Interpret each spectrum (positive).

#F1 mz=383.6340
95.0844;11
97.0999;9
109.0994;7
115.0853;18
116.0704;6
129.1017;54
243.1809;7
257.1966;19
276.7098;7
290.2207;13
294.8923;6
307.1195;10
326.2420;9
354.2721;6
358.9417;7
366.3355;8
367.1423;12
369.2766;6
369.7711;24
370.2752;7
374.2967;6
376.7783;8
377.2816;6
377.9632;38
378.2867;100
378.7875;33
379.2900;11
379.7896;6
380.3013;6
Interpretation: Fragments with one fitting formula: 116.0704 C5H10NO2+, 115.0853 C5H11N2O+, 97.0999 C7H13+. Elutes at 7.0 min.

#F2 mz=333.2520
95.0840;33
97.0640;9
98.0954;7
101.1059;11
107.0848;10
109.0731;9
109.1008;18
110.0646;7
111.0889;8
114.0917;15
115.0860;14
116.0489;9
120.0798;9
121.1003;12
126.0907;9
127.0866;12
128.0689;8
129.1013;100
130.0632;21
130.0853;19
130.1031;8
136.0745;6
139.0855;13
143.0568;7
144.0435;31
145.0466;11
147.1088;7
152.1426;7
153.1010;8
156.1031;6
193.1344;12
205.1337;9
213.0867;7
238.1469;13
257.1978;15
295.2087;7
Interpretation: Fragments with one fitting formula: 115.0860 C5H11N2O+, 101.1059 C5H13N2+, 98.0954 C6H12N+. Candidate ion formulas, none certain: C20H33N2O2+ (92% of fragment height). Elutes at 7.1 min.

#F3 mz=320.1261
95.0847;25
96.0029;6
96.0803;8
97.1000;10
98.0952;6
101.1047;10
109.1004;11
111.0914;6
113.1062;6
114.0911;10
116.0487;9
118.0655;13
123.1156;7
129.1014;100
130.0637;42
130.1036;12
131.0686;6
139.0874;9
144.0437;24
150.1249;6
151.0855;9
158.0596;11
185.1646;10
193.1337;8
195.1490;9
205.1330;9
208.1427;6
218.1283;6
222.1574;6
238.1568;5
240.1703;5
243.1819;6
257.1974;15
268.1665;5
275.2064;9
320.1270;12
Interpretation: Fragments with one fitting formula: 139.0874 C7H11N2O+, 113.1062 C6H13N2+, 98.0952 C6H12N+, 97.1000 C7H13+. Elutes at 7.2 min.

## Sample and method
Sample origin: Photorhabdus or Xenorhabdus
Instrument: impact
Preparation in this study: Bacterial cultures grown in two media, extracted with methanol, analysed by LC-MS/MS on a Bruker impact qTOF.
Extract: methanol
Material: bacterial culture extract
Method: Bruker impact qTOF LC-MS/MS
Dataset: PhotoXeno Thai screen
Keywords: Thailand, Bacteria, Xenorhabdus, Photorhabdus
